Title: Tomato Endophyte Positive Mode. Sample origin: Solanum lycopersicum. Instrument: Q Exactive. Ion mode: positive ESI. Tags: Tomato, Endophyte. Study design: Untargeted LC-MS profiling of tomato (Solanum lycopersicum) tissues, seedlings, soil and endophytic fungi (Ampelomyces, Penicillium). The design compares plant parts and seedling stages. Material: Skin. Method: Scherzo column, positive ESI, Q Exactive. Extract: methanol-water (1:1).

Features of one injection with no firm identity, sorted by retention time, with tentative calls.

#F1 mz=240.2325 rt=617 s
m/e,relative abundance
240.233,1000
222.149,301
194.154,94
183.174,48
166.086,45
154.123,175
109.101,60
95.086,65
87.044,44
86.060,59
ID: Composition C15H30NO+; not identified further. This scan alone may not settle the call. Confidence 0.95.
Peaks:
  86.060: C4H8NO+
  95.086: C7H11+
  109.101: C8H13+
  154.123: C9H16NO+ (C6H14 lost)
  183.174: C12H23O+ (C3H7N lost)
  240.233: C15H30NO+ (precursor)

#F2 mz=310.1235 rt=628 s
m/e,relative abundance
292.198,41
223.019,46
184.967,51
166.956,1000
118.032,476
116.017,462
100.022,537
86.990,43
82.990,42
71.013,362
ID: Best ion formula, uncertain: C12H25NO4PS+. Confidence 0.67.
Peaks:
  82.990: H4O3P+
  86.990: C3H3OS+
  100.022: C4H6NS+
  116.017: C4H6NOS+
  118.032: C4H8NOS+
  166.956: C3H4O4PS+
  223.019: C7H12O4PS+ (C5H13N lost)
Possible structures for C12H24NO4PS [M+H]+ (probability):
  CCCCOP(=O)(OCCCC)SC=CC(=O)NC (in silico) (0.13)
  other (0.87)

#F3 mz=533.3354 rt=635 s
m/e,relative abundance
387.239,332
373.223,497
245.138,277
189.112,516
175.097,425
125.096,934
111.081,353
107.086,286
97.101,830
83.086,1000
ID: Best ion formula, uncertain: C27H49O10+.
Peaks:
  83.086: C6H11+
  97.101: C7H13+
  107.086: C8H11+
  111.081: C7H11O+
  125.096: C8H13O+
  175.097: C8H15O4+
  189.112: C9H17O4+
  245.138: C12H21O5+
  373.223: C19H33O7+
  387.239: C20H35O7+

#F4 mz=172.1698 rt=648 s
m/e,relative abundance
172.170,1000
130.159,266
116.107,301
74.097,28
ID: Tentatively N,N-Dibutylacetamide, CCCCN(CCCC)C(C)=O (C10H21NO, [M+H]+). Class: Carboxylic acids and derivatives. Confidence 0.56.
Peaks:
  74.097: C4H12N+ (C6H10O lost)
  116.107: C6H14NO+ (C4H8 lost)
  130.159: C8H20N+ (C2H2O lost)
  172.170: C10H22NO+ (precursor)
Possible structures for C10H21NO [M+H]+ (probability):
  N,N-Dibutylacetamide, CCCCN(CCCC)C(C)=O (0.56)
  N,N-bis(2-methylpropyl)acetamide, CC(=O)N(CC(C)C)CC(C)C (0.06)
  N-butyl-N-(2-methylpropyl)acetamide, CCCCN(CC(C)C)C(C)=O (0.03)
  other (0.35)

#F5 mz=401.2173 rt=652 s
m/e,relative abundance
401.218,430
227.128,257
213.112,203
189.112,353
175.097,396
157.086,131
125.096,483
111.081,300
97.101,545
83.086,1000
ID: Best ion formula, uncertain: C20H33O8+. Confidence 0.70.
Peaks:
  83.086: C6H11+
  97.101: C7H13+
  111.081: C7H11O+
  125.096: C8H13O+
  157.086: C8H13O3+
  175.097: C8H15O4+
  189.112: C9H17O4+
  213.112: C11H17O4+
  227.128: C12H19O4+
  401.218: C20H33O8+ (precursor)

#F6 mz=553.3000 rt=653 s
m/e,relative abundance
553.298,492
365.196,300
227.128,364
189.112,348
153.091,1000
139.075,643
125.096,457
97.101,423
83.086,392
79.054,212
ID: Best ion formula, uncertain: C29H45O10+. Another ion of the same compound would help confirm this. Confidence 0.74.
Peaks:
  79.054: C6H7+
  83.086: C6H11+
  97.101: C7H13+
  125.096: C8H13O+
  139.075: C8H11O2+
  153.091: C9H13O2+
  189.112: C9H17O4+
  227.128: C12H19O4+
  365.196: C20H29O6+
  553.298: C29H45O10+ (precursor)

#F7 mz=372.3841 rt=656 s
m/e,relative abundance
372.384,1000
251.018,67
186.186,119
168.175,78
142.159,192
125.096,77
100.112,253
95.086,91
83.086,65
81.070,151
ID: Tentative formulas, best first: C23H50NO2+ (score 0.54, explains 77%). The first would be C23H49NO2 as [M+H]+. If C23H50NO2+: fragment formulas: 186.186 C11H24NO+, 168.175 C11H22N+, 142.159 C9H20N+, 125.096 C8H13O+, 100.112 C6H14N+, 95.086 C7H11+, 83.086 C6H11+, 81.070 C6H9+.

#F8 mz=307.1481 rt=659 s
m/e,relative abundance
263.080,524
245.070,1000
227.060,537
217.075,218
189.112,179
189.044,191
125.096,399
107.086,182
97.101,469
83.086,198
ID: Best ion formula, uncertain: C24H19+. May be an in-source fragment. Much of the strong signal is not assigned to this ion.
